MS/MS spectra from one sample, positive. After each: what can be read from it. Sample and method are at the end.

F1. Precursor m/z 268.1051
136.062 | 100.0 (C5H6N5+ protonated adenine)
268.104 | 26.1 (C10H14N5O4+ precursor)
137.046 | 14.5 (C5H5N4O+)
140.067 | 7.3
118.088 | 6.9
119.036 | 4.7 (C5H3N4+)
110.072 | 2.9
165.055 | 2.3
166.059 | 2.1
-> [M+H]+ of C10H13N5O4, probably Adenosine, Nc1ncnc2c1ncn2C1OC(CO)C(O)C1O. (p = 0.83). Eluted at 34 s.
Candidates for C10H13N5O4 [M+H]+, with the chance of each: Adenosine, Nc1ncnc2c1ncn2C1OC(CO)C(O)C1O: 0.83 | not listed: 0.17

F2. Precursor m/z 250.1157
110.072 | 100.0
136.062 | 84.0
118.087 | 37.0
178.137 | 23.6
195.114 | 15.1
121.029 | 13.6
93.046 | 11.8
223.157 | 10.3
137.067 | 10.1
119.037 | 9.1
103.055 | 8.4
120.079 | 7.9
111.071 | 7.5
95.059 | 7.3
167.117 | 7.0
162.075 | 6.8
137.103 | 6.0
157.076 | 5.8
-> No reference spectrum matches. No confident formula. Low-mass fragments fit 118.087 C5H12NO2+. Eluted at 40 s.

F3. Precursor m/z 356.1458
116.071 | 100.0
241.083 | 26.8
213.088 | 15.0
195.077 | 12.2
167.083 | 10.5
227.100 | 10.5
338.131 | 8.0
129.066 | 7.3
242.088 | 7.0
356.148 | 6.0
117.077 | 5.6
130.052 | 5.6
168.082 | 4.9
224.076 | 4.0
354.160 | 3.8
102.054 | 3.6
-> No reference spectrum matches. Ranked ion formulas (unconfirmed): C15H22N3O7+ 0.40. Low-mass fragments fit 116.071 C5H10NO2+. Eluted at 176 s.

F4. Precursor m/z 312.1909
199.106 | 100.0 (C9H15N2O3+)
197.129 | 66.0 (C10H17N2O2+)
312.190 | 52.4 (C15H26N3O4+ precursor)
116.070 | 25.8 (C5H10NO2+)
169.133 | 21.7 (C9H17N2O+)
200.108 | 12.3
153.103 | 10.4 (C8H13N2O+)
141.137 | 9.6 (C8H17N2+)
310.174 | 8.5
170.137 | 7.5
112.111 | 6.6 (C7H14N+)
273.110 | 6.6
198.123 | 6.0 (C9H16N3O2+)
213.122 | 5.4 (C10H17N2O3+ (loss of C5H9NO))
310.150 | 4.6
98.100 | 4.4
136.063 | 3.9
-> C15H26N3O4+; most likely C15H25N3O4 as [M+H]+. No structure assigned. Likely class: Carboxylic acids and derivatives. (p = 0.84). Eluted at 189 s.
Candidates for C15H25N3O4 [M+H]+, with the chance of each: CC(C)CC1NC(C)N(CC(=O)N2CCCC2C(=O)O)C1=O (in silico): 0.14 | CC=C(NC(=O)C(N)CC(C)C)C(=O)N1CCCC1C(=O)O (in silico): 0.03 | not listed: 0.83

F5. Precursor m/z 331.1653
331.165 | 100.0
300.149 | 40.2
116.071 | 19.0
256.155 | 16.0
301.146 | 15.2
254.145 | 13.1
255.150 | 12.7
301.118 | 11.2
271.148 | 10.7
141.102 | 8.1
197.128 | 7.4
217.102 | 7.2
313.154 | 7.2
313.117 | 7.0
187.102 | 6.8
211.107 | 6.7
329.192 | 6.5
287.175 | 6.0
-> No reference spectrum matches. No confident formula. Precursor loses H2O to 313.154, CO2 to 287.175. Low-mass fragments fit 116.071 C5H10NO2+. Eluted at 196 s.

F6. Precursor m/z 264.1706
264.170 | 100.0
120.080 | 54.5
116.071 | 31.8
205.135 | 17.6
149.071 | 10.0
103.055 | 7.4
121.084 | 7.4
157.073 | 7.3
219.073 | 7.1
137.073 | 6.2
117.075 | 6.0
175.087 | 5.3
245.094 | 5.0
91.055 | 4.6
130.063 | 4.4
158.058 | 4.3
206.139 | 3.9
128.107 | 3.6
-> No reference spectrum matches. Ranked ion formulas (unconfirmed): C14H22N3O2+ 0.27. Low-mass fragments fit 116.071 C5H10NO2+, 103.055 C8H7+, 91.055 C7H7+. Eluted at 200 s.

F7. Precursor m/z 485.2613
243.134 | 100.0 (C11H19N2O4+)
197.127 | 32.5 (C10H17N2O2+)
132.101 | 29.7
198.135 | 8.2
225.124 | 7.1 (C11H17N2O3+)
244.131 | 6.9
129.068 | 6.1
483.222 | 5.9
-> Ion formula probably C22H37N4O8+. (p = 0.90). Eluted at 206 s.

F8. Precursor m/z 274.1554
144.044 | 100.0 (C9H6NO+)
274.155 | 67.0 (C15H20N3O2+ precursor)
145.048 | 12.1
231.166 | 6.6
116.050 | 5.6 (C8H6N+)
118.064 | 5.4 (C8H8N+)
256.101 | 3.8
103.126 | 3.1
256.144 | 2.8
222.074 | 2.7
146.050 | 2.6
115.086 | 2.3
-> C15H20N3O2+; most likely C15H19N3O2 as [M+H]+. No structure assigned. (p = 0.89). Eluted at 241 s.

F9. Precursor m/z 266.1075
182.050 | 100.0 (C6H8N5S+ (loss of C5H8O))
266.106 | 98.7
134.046 | 34.7 (C5H4N5+)
248.095 | 19.5 (C11H14N5S+ (loss of H2O))
165.023 | 13.2 (C6H5N4S+)
184.046 | 7.6
231.068 | 6.5
183.055 | 6.0
167.024 | 5.3
188.068 | 4.7
239.147 | 4.5
264.101 | 4.5
181.054 | 4.4 (C7H9N4S+ (loss of C4H7NO))
249.088 | 4.2
205.059 | 4.1
159.094 | 3.9
194.051 | 3.9
-> C11H16N5OS+; most likely C11H15N5OS as [M+H]+. No structure assigned. (p = 0.73). Eluted at 245 s.
Candidates for C11H15N5OS [M+H]+, with the chance of each: CSc1nc(NCC=C(C)CO)c2[nH]cnc2n1: 0.34 | not listed: 0.66

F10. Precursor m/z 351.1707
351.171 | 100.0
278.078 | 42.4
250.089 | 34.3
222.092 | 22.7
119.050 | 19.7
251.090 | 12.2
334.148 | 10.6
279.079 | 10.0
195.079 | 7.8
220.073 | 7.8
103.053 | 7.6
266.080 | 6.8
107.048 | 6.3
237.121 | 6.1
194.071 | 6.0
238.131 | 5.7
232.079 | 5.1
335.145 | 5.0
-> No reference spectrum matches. Ranked ion formulas (unconfirmed): C13H27N4O5S+ 0.14. Eluted at 303 s.

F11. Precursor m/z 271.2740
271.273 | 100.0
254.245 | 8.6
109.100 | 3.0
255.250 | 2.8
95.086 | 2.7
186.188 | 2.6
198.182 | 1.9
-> Composition C16H35N2O+; not identified further. A better scan would help confirm this. Eluted at 354 s.

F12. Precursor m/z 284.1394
284.139 | 100.0 (C16H18N3O2+ precursor)
252.113 | 57.6 (C15H14N3O+ (loss of CH4O))
253.118 | 15.6
143.061 | 15.2 (C9H7N2+)
114.092 | 14.9 (C6H12NO+)
224.118 | 11.7 (C14H14N3+ (loss of C2H4O2))
226.133 | 5.8 (C14H16N3+ (loss of C2H2O2))
225.121 | 5.2
144.064 | 4.5
115.092 | 4.5
-> Ion formula probably C16H18N3O2+. (p = 0.66). Eluted at 358 s.

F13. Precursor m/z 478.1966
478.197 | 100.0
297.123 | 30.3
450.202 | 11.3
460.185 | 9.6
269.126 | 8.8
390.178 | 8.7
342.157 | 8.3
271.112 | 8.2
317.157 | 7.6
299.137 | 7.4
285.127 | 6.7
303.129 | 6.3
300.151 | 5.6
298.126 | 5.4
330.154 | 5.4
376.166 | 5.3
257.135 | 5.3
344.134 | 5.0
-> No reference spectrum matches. Ranked ion formulas (unconfirmed): C24H33NO7P+ 0.45. Precursor loses H2O to 460.185, CO to 450.202. Eluted at 389 s.

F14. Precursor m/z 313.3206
313.321 | 100.0 (C19H41N2O+ precursor)
296.291 | 9.1
228.230 | 7.2 (C14H30NO+ (loss of C5H11N))
297.304 | 4.7
-> Ion formula probably C19H41N2O+. (p = 0.78). Eluted at 423 s.

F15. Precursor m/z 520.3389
184.072 | 100.0 (C5H15NO4P+)
520.339 | 35.7 (C26H51NO7P+ precursor)
405.330 | 14.7
185.079 | 13.3
125.002 | 11.3
104.120 | 5.2
370.297 | 4.0
164.087 | 3.9
388.292 | 3.6
407.342 | 3.5
406.338 | 3.3
-> C26H51NO7P+; most likely C26H50NO7P as [M+H]+. No structure assigned. (p = 0.95). Eluted at 448 s.

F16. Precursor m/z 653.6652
327.337 | 100.0 (C20H43N2O+)
328.340 | 24.1
310.309 | 11.0 (C20H40NO+)
311.310 | 2.7
329.343 | 2.6
103.123 | 2.2
423.184 | 1.4
515.235 | 1.0
-> Ion formula probably C40H85N4O2+. (p = 0.87). Eluted at 451 s.

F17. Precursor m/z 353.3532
353.354 | 100.0 (C22H45N2O+ precursor)
336.325 | 5.1 (C22H42NO+ (loss of NH3))
296.298 | 4.3
295.306 | 3.1
121.102 | 2.3 (C9H13+)
297.301 | 1.6
95.084 | 1.5 (C7H11+)
310.304 | 1.5
337.324 | 1.4 (C21H41N2O+ (loss of CH4))
242.250 | 1.3
114.104 | 1.1
-> Tentatively the lipid FA 18:1 amide of putrescine (C22H44N2O, [M+H]+). (p = 0.62). Eluted at 458 s.

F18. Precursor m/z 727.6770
375.334 | 100.0
376.337 | 35.2
365.349 | 12.3 (C21H46N2NaO+)
377.339 | 7.3
366.355 | 4.8
-> C44H88N4NaO2+; most likely C22H44N2O as [2M+Na]+. No structure assigned. Another ion of the same compound would help confirm this. (p = 0.72). Eluted at 460 s.

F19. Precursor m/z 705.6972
353.352 | 100.0 (C22H45N2O+)
354.356 | 20.9
336.325 | 13.3 (C22H42NO+)
337.336 | 4.8
355.355 | 4.7
158.965 | 4.0
449.201 | 3.1
510.264 | 3.0
349.325 | 2.4
-> Tentatively the lipid FA 18:1 amide of putrescine (C22H44N2O, [2M+H]+). Another ion of the same compound would help confirm this. (p = 0.52). Eluted at 460 s.

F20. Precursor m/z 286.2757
286.275 | 100.0 (C17H36NO2+ precursor)
269.249 | 15.7 (C17H33O2+ (loss of NH3))
268.261 | 7.4 (C17H34NO+ (loss of H2O))
95.089 | 6.4
-> C17H36NO2+; most likely C17H35NO2 as [M+H]+. No structure assigned. (p = 0.81). Eluted at 513 s.
Candidates for C17H35NO2 [M+H]+, with the chance of each: Pentadecanoyl Ethanolamide, CCCCCCCCCCCCCCC(=O)NCCO: 0.12 | 12-hydroxy-N-pentyldodecanamide, CCCCCNC(=O)CCCCCCCCCCCO: 0.04 | not listed: 0.84

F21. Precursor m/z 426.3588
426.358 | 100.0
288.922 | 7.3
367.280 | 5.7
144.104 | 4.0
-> Ion formula probably C25H48NO4+. Eluted at 517 s.

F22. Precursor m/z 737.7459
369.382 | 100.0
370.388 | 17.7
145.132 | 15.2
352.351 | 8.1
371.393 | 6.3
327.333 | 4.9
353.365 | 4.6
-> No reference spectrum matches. Ranked ion formulas (unconfirmed): C47H97N2O3+ 0.08. Eluted at 525 s.

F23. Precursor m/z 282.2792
282.278 | 100.0 (C18H36NO+ precursor)
265.253 | 24.1 (C18H33O+ (loss of NH3))
247.242 | 21.6 (C18H31+ (loss of H2O + NH3))
248.251 | 7.3
209.189 | 6.0 (C14H25O+ (loss of C4H11N))
266.256 | 6.0
167.179 | 5.8 (C12H23+)
111.118 | 5.6 (C8H15+)
212.200 | 5.5 (C13H26NO+ (loss of C5H10))
149.134 | 5.2 (C11H17+)
240.266 | 5.2
100.076 | 4.8 (C5H10NO+)
226.216 | 4.5 (C14H28NO+ (loss of C4H8))
95.088 | 4.4
165.170 | 4.3
128.108 | 4.1 (C7H14NO+)
135.115 | 4.0
114.091 | 4.0 (C6H12NO+)
-> Tentatively the lipid FA 18:1 amide (C18H35NO, [M+H]+). (p = 0.55). Eluted at 589 s.

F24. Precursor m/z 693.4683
299.258 | 100.0 (C18H35O3+)
300.258 | 24.7
509.455 | 24.7 (C32H61O4+)
659.463 | 10.1
522.461 | 10.0
660.473 | 7.6
521.452 | 7.4
123.115 | 6.6
507.445 | 4.5 (C32H59O4+)
-> Ion formula probably C36H70O10P+. Eluted at 689 s.

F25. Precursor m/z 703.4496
195.004 | 100.0
703.451 | 90.4 (C35H69NaO10P+ precursor)
511.458 | 21.0
510.458 | 14.1
509.451 | 10.6
137.132 | 10.5 (C10H17+)
176.991 | 7.7 (C3H7NaO5P+)
95.084 | 6.8
512.459 | 6.6
535.464 | 6.1
196.003 | 5.7
184.073 | 5.5
299.263 | 5.1
-> Ion formula probably C35H69NaO10P+. Eluted at 690 s.

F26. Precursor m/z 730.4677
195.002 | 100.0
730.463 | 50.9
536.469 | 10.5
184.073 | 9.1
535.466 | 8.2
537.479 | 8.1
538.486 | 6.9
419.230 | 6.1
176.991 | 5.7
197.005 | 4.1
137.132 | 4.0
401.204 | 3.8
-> Ion formula probably C37H71NaO10P+. Eluted at 691 s.

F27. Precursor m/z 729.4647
729.465 | 100.0 (C37H71NaO10P+ precursor)
195.003 | 91.5 (C3H9NaO6P+)
536.470 | 38.4
537.476 | 22.7
535.470 | 22.6
725.418 | 14.0
198.974 | 12.5
176.990 | 11.1
95.085 | 8.3
237.221 | 8.3
726.435 | 7.3
139.109 | 7.0 (C7H16NaO+)
110.107 | 6.8
538.484 | 6.7
299.260 | 6.3 (C18H35O3+)
123.119 | 6.1
137.135 | 6.0
557.466 | 5.9
-> Ion formula probably C37H71NaO10P+. Eluted at 692 s.

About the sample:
Listed for the study as a whole: Pseudomonas, Stenotrophomonas, Achromobacter
MS platform: maXis
Health: cystic fibrosis lung isolate
Material: bacterial culture
Study: MicrobialIsolates CFlungs
